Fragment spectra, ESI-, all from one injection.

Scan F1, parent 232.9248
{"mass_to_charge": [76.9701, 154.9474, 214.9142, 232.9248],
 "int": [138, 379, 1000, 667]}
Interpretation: Reads as inorganic or metal-containing ion. Observed at 139 s. Energy setting: 77.

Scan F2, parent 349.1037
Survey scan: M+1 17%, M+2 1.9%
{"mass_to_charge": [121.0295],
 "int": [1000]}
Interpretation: Best ion formula, uncertain: C16H17N2O7-. Observed at 138 s. Energy setting: 77.
Fragment ions: 121.0295 = C7H5O2-

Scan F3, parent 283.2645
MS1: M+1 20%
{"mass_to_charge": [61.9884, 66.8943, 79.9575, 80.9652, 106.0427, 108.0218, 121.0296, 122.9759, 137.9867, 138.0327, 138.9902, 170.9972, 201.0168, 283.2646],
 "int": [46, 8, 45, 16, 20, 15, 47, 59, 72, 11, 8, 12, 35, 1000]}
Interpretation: Ion formula C18H35O2-; adduct and structure open. This scan alone may not settle the call. Observed at 146 s. Energy setting: 77.

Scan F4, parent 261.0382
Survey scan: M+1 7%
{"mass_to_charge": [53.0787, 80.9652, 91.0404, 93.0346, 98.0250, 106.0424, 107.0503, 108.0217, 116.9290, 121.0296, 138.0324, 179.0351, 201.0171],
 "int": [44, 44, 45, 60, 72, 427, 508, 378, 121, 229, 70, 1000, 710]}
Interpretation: Mass differences fit C2H4O2 to 201.0171. Low-mass fragments fit 107.0503 C7H7O-, 98.0250 C4H4NO2-, 93.0346 C6H5O-. Candidate ion formulas, none certain: C11H8F3O4- 0.28. Observed at 143 s. Energy setting: 77.

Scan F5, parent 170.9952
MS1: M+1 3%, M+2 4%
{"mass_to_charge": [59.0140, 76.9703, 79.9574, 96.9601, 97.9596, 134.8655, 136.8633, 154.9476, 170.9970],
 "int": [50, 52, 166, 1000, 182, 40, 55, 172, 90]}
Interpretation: Reads as inorganic or metal-containing ion. Observed at 141 s. Energy setting: 77.

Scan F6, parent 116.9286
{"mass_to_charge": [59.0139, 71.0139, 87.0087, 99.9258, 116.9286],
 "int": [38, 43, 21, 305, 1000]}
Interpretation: No confident match or formula. Observed at 145 s. Energy setting: 77.

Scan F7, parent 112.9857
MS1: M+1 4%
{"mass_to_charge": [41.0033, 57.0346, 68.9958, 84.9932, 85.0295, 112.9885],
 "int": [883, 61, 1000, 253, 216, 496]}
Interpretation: [M-H]- of C2HF3O2, probably Trifluoroacetic acid, O=C(O)C(F)(F)F. Observed at 139 s. Energy setting: 77.

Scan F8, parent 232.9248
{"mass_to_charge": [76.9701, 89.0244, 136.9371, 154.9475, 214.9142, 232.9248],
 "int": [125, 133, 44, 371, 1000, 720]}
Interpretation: Reads as inorganic or metal-containing ion. Observed at 146 s. Energy setting: 77.

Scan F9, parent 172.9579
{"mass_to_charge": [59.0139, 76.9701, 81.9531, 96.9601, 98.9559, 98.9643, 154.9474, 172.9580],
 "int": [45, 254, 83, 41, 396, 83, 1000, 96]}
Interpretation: Reads as inorganic or metal-containing ion. The spectrum may be mixed. Observed at 141 s. Energy setting: 77.

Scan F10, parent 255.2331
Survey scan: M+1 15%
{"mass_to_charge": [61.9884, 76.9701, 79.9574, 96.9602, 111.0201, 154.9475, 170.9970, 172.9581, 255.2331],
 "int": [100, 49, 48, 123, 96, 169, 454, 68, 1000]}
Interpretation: Ion formula C16H31O2-; adduct and structure open. Observed at 146 s. Energy setting: 77.

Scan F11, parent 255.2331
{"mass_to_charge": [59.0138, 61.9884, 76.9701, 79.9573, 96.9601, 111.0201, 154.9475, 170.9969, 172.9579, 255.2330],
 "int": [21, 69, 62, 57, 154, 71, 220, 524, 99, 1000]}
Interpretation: Ion formula C16H31O2-; adduct and structure open. The spectrum may be mixed. Observed at 140 s. Energy setting: 77.

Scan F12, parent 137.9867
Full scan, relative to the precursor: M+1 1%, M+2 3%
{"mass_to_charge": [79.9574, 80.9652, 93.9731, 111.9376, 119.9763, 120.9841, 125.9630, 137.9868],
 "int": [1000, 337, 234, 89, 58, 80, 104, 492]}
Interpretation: [M-H]- of C2H5NO4S; best candidate, uncertain: 2-nitrosoethanesulfonic acid, O=NCCS(=O)(=O)O. Observed at 142 s. Energy setting: 77.
Candidates for C2H5NO4S [M-H]-, with the chance of each: 0.52 2-nitrosoethanesulfonic acid, O=NCCS(=O)(=O)O | 0.48 something else
Fragment ions: 80.9652 = HO3S- (loss of C2H3NO) | 119.9763 = C2H2NO3S- (loss of H2O) | 137.9868 = precursor

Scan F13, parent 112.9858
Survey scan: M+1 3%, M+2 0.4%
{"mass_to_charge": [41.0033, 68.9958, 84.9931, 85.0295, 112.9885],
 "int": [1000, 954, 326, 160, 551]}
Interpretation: Mass differences fit CO2 to 68.9958. Low-mass fragments fit 41.0033 C2HO-. Observed at 144 s. Energy setting: 77.

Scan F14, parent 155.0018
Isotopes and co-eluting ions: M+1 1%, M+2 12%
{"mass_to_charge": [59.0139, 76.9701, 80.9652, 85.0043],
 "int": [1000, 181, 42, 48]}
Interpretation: [M+CH3COO]- of CH4O3S; best candidate, uncertain: Methanesulfonic acid, CS(=O)(=O)O. Another ion of the same compound would help confirm this. Observed at 142 s. Energy setting: 77.
Fragment ions: 59.0139 = C2H3O2- (loss of CH4O3S) | 76.9701 = CHO2S- (loss of C2H6O3) | 80.9652 = HO3S- (loss of C3H6O2)

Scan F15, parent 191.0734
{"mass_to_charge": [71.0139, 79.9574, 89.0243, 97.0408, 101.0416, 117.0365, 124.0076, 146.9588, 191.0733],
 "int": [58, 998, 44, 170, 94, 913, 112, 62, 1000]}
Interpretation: Low-mass fragments fit 71.0139 C3H3O2-. The spectrum may be mixed. Observed at 139 s. Energy setting: 77.

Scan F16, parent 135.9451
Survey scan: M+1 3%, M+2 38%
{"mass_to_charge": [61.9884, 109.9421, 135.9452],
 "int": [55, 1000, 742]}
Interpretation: Reads as inorganic or metal-containing ion. Observed at 144 s. Energy setting: 77.

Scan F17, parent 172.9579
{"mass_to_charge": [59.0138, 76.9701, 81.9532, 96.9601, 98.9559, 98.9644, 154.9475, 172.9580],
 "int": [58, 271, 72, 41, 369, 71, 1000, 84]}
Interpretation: Reads as inorganic or metal-containing ion. The spectrum may be mixed. Observed at 146 s. Energy setting: 77.

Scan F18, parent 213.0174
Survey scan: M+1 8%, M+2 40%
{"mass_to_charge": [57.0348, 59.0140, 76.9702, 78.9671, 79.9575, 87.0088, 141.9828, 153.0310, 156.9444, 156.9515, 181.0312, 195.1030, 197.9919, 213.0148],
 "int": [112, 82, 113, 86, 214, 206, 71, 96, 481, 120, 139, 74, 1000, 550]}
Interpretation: Reads as inorganic or metal-containing ion. Observed at 139 s. Energy setting: 77.

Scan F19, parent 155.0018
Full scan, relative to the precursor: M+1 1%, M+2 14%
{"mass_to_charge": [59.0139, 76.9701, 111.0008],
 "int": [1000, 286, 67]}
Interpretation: [M+CH3COO]- of CH4O3S; best candidate, uncertain: Methanesulfonic acid, CS(=O)(=O)O. Another ion of the same compound would help confirm this. Observed at 137 s. Energy setting: 77.
Fragment ions: 59.0139 = C2H3O2- (loss of CH4O3S) | 76.9701 = CHO2S- (loss of C2H6O3)

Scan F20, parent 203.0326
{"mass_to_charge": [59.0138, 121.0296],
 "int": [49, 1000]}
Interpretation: Ion C9H8NaO4-, likely [M-H+HCOONa]- of C8H8O2; structure open. Another ion of the same compound would help confirm this. The spectrum may be mixed. Observed at 139 s. Energy setting: 77.
Fragment ions: 59.0138 = C2H3O2- (loss of C7H5NaO2) | 121.0296 = C7H5O2- (loss of C2H3NaO2)

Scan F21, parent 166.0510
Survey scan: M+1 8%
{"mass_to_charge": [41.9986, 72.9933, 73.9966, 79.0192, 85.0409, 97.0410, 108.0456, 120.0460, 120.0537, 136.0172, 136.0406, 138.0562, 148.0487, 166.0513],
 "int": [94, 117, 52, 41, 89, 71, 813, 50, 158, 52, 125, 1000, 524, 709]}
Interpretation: Mass differences fit CO to 138.0562, CH2O to 136.0406. Low-mass fragments fit 138.0562 C7H8NO2-, 108.0456 C6H6NO-, 97.0410 C4H5N2O-, 85.0409 C3H5N2O-, 72.9933 C2HO3-. Observed at 137 s. Energy setting: 77.

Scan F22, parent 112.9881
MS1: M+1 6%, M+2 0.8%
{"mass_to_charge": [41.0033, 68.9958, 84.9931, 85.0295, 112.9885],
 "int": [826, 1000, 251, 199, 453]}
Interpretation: Ion C4HO4-, likely [M-H]- of C4H2O4; structure open. Observed at 138 s. Energy setting: 77.

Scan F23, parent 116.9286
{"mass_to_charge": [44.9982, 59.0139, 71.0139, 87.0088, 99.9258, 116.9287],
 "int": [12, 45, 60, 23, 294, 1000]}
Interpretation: Not annotated. Observed at 139 s. Energy setting: 77.

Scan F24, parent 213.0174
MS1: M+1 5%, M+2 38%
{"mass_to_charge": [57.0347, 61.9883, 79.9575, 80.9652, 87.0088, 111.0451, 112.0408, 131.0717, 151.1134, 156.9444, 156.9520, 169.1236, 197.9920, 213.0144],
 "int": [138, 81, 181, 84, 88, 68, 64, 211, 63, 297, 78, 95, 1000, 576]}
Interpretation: Low-mass fragments fit 87.0088 C3H3O3-, 57.0347 C3H5O-. Observed at 144 s. Energy setting: 77.

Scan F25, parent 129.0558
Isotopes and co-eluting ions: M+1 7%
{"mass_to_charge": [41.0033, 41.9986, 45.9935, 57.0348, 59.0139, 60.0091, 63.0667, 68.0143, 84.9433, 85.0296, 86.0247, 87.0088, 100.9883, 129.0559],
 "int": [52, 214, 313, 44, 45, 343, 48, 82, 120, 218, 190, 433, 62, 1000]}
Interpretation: Ion formula C6H9O3-; adduct and structure open. Observed at 140 s. Energy setting: 77.

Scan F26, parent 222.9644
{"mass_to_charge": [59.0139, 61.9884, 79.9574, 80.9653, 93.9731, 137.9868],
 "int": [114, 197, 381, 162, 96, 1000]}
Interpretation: Reads as inorganic or metal-containing ion. Observed at 146 s. Energy setting: 77.

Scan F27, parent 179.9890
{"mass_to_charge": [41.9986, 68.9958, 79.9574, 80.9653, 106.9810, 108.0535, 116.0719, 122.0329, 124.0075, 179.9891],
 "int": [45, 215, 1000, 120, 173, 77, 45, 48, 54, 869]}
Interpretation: Best ion formula, uncertain: C3F6NO-. This scan alone may not settle the call. The spectrum may be mixed. Observed at 141 s. Energy setting: 77.

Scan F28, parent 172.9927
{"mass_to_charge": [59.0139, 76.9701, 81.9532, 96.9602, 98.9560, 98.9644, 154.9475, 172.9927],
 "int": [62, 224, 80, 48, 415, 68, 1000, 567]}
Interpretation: Reads as inorganic or metal-containing ion. The spectrum may be mixed. Observed at 142 s. Energy setting: 77.

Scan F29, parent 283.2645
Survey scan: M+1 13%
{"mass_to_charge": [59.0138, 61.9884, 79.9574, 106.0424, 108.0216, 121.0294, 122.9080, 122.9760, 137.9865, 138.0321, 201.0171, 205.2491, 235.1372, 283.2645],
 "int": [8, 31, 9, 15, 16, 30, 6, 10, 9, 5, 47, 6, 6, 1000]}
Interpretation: Ion formula C18H35O2-; adduct and structure open. Observed at 141 s. Energy setting: 77.

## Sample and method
Source: Mus musculus
Instrument: Thermo orbitrap exploris 240
Preparation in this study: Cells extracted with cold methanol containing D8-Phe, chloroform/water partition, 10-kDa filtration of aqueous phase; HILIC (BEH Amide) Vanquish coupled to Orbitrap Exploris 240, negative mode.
Treatment: unlabeled BCAA
Material: differentiated brown adipocytes
Genotype: control (empty vector)
This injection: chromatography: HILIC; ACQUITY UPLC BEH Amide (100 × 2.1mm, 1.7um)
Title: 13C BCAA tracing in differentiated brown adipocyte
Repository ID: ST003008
